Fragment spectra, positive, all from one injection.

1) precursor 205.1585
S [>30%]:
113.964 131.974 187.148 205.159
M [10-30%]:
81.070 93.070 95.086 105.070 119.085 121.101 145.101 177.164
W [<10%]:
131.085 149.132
Composition C14H21O+; not identified further. Estimated probability 0.99. Retention time: 336 s.
Peak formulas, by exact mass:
81.070: C6H9+ (loss of C8H12O)
93.070: C7H9+ (loss of C7H12O)
95.086: C7H11+ (loss of C7H10O)
105.070: C8H9+ (loss of C6H12O)
119.085: C9H11+ (loss of C5H10O)
121.101: C9H13+ (loss of C5H8O)
131.085: C10H11+ (loss of C4H10O)
145.101: C11H13+ (loss of C3H8O)
149.132: C11H17+ (loss of C3H4O)
177.164: C13H21+ (loss of CO)
187.148: C14H19+ (loss of H2O)
205.159: C14H21O+ (precursor)
Ranked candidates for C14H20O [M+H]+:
2-Benzylidene-1-heptanol, CCCCCC(=Cc1ccccc1)CO (0.12)
other (0.88)

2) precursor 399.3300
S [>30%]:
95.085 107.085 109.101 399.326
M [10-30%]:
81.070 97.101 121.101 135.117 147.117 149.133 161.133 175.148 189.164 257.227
By mass alone: 161.133 C12H17+, 149.133 C11H17+, 147.117 C11H15+, 135.117 C10H15+, 121.101 C9H13+, 109.101 C8H13+, 107.085 C8H11+, 97.101 C7H13+, 95.085 C7H11+, 81.070 C6H9+. Retention time: 338 s.

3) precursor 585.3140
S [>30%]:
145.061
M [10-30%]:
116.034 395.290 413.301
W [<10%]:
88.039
Likely formula C25H49N2O11P ([M+H]+, ion C25H50N2O11P+). Estimated probability 0.73. Retention time: 342 s.
Peak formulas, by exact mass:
88.039: C3H6NO2+
116.034: C4H6NO3+
145.061: C5H9N2O3+
Ranked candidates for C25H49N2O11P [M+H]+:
CC(C)CCCCCCCCCCCC(O)CC(=O)NCC(=O)NC(COP(=O)(O)OCC(O)CO)C(=O)O (in silico) (0.15)
other (0.85)

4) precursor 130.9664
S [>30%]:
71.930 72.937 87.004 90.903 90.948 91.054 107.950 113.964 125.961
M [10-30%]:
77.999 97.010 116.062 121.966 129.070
Reads as inorganic or metal-containing ion. Estimated probability 0.80. Retention time: 342 s.

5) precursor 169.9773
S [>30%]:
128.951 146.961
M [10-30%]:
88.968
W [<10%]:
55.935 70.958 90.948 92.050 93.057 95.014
Reads as inorganic or metal-containing ion. Estimated probability 0.80. Retention time: 343 s.

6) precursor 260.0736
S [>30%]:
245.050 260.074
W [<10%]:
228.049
Tentative composition C14H14NO2S+. Estimated probability 0.53. Retention time: 344 s.
Peak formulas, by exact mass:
228.049: C13H10NOS+ (loss of CH4O)
245.050: C13H11NO2S+•
260.074: C14H14NO2S+ (precursor)

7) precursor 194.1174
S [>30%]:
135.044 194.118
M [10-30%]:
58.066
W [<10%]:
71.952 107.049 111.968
Tentatively (4-carboxyphenyl)methyl-trimethylazanium, C[N+](C)(C)Cc1ccc(C(=O)O)cc1 (C11H16NO2, [M]+). Estimated probability 0.58. Retention time: 344 s.
Peak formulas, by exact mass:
58.066: C3H8N+ (loss of C8H8O2)
107.049: C7H7O+ (loss of C4H9NO)
135.044: C8H7O2+ (loss of C3H9N)
194.118: C11H16NO2+ (precursor)
Ranked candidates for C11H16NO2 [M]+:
(4-carboxyphenyl)methyl-trimethylazanium, C[N+](C)(C)Cc1ccc(C(=O)O)cc1 (0.58)
(3-carboxyphenyl)methyl-trimethylazanium, C[N+](C)(C)Cc1cccc(C(=O)O)c1 (0.06)
other (0.36)

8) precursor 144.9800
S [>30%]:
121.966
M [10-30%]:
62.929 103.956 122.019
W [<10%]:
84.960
Reads as inorganic or metal-containing ion. Estimated probability 0.80. Retention time: 345 s.

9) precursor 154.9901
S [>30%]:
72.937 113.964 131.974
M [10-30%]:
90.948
Reads as inorganic or metal-containing ion. Estimated probability 0.80. Retention time: 347 s.

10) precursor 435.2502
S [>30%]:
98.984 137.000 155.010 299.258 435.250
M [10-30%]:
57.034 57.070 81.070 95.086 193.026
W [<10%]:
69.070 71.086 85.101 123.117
Tentatively the lipid LPG 15:0 (C21H43O9P, [M+H-2H2O]+). Estimated probability 0.63. Retention time: 356 s.
Peak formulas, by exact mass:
57.034: C3H5O+
57.070: C4H9+
69.070: C5H9+
71.086: C5H11+
81.070: C6H9+
85.101: C6H13+
95.086: C7H11+
98.984: H4O4P+
123.117: C9H15+
137.000: C3H6O4P+
155.010: C3H8O5P+
193.026: C6H10O5P+
299.258: C18H35O3+ (loss of C3H5O4P)
435.250: C21H40O7P+ (precursor)

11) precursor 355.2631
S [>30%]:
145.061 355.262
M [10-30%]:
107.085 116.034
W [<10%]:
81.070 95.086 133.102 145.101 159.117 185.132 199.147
Composition C24H35O2+; not identified further. This scan alone may not settle the call. Some main peaks are unassigned, so the spectrum may be mixed. Retention time: 356 s.

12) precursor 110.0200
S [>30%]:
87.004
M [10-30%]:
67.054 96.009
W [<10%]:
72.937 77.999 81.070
Unknown. Retention time: 358 s.

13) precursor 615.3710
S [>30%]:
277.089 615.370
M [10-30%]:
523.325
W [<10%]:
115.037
Tentative composition C30H56NaO11+. Estimated probability 0.50. Retention time: 359 s.
Peak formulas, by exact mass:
115.037: C3H8NaO3+
277.089: C9H18NaO8+
615.370: C30H56NaO11+ (precursor)

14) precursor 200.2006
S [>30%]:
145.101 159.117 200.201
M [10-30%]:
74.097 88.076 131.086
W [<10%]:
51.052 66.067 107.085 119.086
Likely formula C12H25NO ([M+H]+, ion C12H26NO+). Retention time: 360 s.

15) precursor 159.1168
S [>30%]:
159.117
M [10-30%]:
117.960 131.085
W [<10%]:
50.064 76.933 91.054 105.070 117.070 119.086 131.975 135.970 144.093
Composition C12H15+; not identified further. May be an in-source fragment. Retention time: 361 s.

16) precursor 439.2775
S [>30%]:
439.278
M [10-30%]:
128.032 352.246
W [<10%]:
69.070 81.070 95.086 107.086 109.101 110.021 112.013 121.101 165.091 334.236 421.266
Tentative composition C21H40N2NaO6+. Estimated probability 0.73. Retention time: 363 s.
Peak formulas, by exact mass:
69.070: C5H9+
81.070: C6H9+
95.086: C7H11+
107.086: C8H11+
109.101: C8H13+
110.021: C3H5NNaO2+
121.101: C9H13+
128.032: C3H7NNaO3+
165.091: C10H13O2+
334.236: C18H33NNaO3+ (loss of C3H7NO3)
352.246: C18H35NNaO4+ (loss of C3H5NO2)
421.266: C21H38N2NaO5+ (loss of H2O)
439.278: C21H40N2NaO6+ (precursor)

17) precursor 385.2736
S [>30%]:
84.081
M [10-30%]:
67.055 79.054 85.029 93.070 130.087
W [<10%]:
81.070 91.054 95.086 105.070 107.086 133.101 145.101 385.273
By mass alone: 133.101 C10H13+, 130.087 C6H12NO2+, 105.070 C8H9+, 95.086 C7H11+, 93.070 C7H9+, 91.054 C7H7+, 85.029 C4H5O2+, 84.081 C5H10N+, 79.054 C6H7+, 67.055 C5H7+. Often a marker: 84.081 (lysine or pipecolate immonium); isomers are possible. Retention time: 364 s.

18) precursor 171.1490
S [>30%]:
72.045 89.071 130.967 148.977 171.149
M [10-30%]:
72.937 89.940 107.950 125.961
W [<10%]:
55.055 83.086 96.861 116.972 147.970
Tentative composition C9H19N2O+. Retention time: 365 s.

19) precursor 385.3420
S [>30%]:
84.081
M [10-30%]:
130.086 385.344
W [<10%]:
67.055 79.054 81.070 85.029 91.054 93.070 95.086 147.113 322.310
Likely formula C22H44N2O3 ([M+H]+, ion C22H45N2O3+). Class: Carboxylic acids and derivatives. Estimated probability 0.95. Retention time: 365 s.
Peak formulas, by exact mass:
67.055: C5H7+
79.054: C6H7+
81.070: C6H9+
84.081: C5H10N+
85.029: C4H5O2+
91.054: C7H7+
93.070: C7H9+
95.086: C7H11+
130.086: C6H12NO2+
147.113: C6H15N2O2+
322.310: C21H40NO+ (loss of CH5NO2)
385.344: C22H45N2O3+ (precursor)
Ranked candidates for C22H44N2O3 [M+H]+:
2-amino-6-(hexadecanoylamino)hexanoic acid, CCCCCCCCCCCCCCCC(=O)NCCCCC(N)C(=O)O (0.18)
Lys-C16:0, CCCCCCCCCCCCCCCC(=O)NC(CCCCN)C(=O)O (0.12)
other (0.70)

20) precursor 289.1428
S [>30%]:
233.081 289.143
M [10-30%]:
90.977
Composition C17H21O4+; not identified further. This scan alone may not settle the call. Estimated probability 0.92. Retention time: 370 s.
Peak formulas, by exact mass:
233.081: C13H13O4+ (loss of C4H8)
289.143: C17H21O4+ (precursor)
Ranked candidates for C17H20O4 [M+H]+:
CCCc1cc(=O)oc2cc(O)c3c(c12)OC(C)(C)CC3 (0.06)
CCc1cc(=O)oc2c3c(cc(OC)c12)OC(C)(C)CC3 (0.04)
2,6-dimethoxy-5-methyl-3-(3-methylbut-2-enyl)chromen-4-one, COc1ccc2oc(OC)c(CC=C(C)C)c(=O)c2c1C (0.04)
other (0.86)

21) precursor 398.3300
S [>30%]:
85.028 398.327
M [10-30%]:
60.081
By mass alone: 85.028 C4H5O2+, 60.081 C3H10N+. Often a marker: 85.028 (the acylcarnitine marker); isomers are possible. Retention time: 372 s.

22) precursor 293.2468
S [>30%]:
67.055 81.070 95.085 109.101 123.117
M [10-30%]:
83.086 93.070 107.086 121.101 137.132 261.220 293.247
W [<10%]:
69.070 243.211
Tentatively the lipid FA 18:3 methyl ester (C19H32O2, [M+H]+). Estimated probability 0.84. Retention time: 373 s.
Peak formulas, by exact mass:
67.055: C5H7+
69.070: C5H9+
81.070: C6H9+
83.086: C6H11+
93.070: C7H9+
95.085: C7H11+ (loss of C12H22O2)
107.086: C8H11+ (loss of C11H22O2)
109.101: C8H13+ (loss of C11H20O2)
121.101: C9H13+ (loss of C10H20O2)
123.117: C9H15+ (loss of C10H18O2)
137.132: C10H17+ (loss of C9H16O2)
243.211: C18H27+ (loss of CH6O2)
261.220: C18H29O+ (loss of CH4O)
293.247: C19H33O2+ (precursor)

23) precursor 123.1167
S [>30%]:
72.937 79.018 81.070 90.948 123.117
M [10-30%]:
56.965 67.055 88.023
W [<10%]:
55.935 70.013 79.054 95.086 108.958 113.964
Composition C9H15+; not identified further. Retention time: 374 s.

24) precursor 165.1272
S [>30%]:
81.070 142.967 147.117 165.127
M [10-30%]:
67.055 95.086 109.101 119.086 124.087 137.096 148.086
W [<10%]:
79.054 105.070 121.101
Composition C11H17O+; not identified further. Estimated probability 1.00. Retention time: 375 s.
Peak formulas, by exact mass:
67.055: C5H7+ (loss of C6H10O)
79.054: C6H7+ (loss of C5H10O)
81.070: C6H9+ (loss of C5H8O)
95.086: C7H11+ (loss of C4H6O)
105.070: C8H9+ (loss of C3H8O)
109.101: C8H13+ (loss of C3H4O)
119.086: C9H11+ (loss of C2H6O)
121.101: C9H13+ (loss of C2H4O)
137.096: C9H13O+ (loss of C2H4)
147.117: C11H15+ (loss of H2O)
165.127: C11H17O+ (precursor)

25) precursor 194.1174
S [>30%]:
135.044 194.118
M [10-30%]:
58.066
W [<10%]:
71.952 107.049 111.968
Tentatively (4-carboxyphenyl)methyl-trimethylazanium, C[N+](C)(C)Cc1ccc(C(=O)O)cc1 (C11H16NO2, [M]+). Estimated probability 0.57. Retention time: 376 s.
Peak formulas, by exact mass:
58.066: C3H8N+ (loss of C8H8O2)
107.049: C7H7O+ (loss of C4H9NO)
135.044: C8H7O2+ (loss of C3H9N)
194.118: C11H16NO2+ (precursor)
Ranked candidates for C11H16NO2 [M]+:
(4-carboxyphenyl)methyl-trimethylazanium, C[N+](C)(C)Cc1ccc(C(=O)O)cc1 (0.57)
(3-carboxyphenyl)methyl-trimethylazanium, C[N+](C)(C)Cc1cccc(C(=O)O)c1 (0.06)
other (0.37)

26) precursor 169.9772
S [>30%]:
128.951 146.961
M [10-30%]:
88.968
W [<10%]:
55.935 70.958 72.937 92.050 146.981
Reads as inorganic or metal-containing ion. Estimated probability 0.80. Retention time: 376 s.

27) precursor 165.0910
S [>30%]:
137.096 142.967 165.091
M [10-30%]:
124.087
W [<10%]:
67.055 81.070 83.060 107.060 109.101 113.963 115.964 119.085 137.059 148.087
Composition C10H13O2+; not identified further. Retention time: 378 s.

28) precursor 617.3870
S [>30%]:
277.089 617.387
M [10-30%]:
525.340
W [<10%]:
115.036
Tentative composition C30H58NaO11+. Estimated probability 0.58. Retention time: 381 s.
Peak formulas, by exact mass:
115.036: C3H8NaO3+
277.089: C9H18NaO8+
617.387: C30H58NaO11+ (precursor)

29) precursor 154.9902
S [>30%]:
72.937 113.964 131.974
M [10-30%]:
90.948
Reads as inorganic or metal-containing ion. Estimated probability 0.80. Retention time: 381 s.

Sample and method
Species: Mus musculus
Mass spectrometer: Q Exactive
Study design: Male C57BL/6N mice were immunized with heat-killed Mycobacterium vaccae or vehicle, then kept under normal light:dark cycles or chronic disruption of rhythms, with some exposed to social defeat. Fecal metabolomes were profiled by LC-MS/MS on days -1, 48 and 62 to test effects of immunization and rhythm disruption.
Setting: normal light:dark cycle
Method: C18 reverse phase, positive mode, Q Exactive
Latitude and longitude as deposited: 40.10 N, 107.25 W
Material: feces
Strain: C57BL/6N
Time: day 48
Treatment: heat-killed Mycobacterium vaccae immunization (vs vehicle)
Social defeat: SHC
Dataset: ONR Primary - Stool
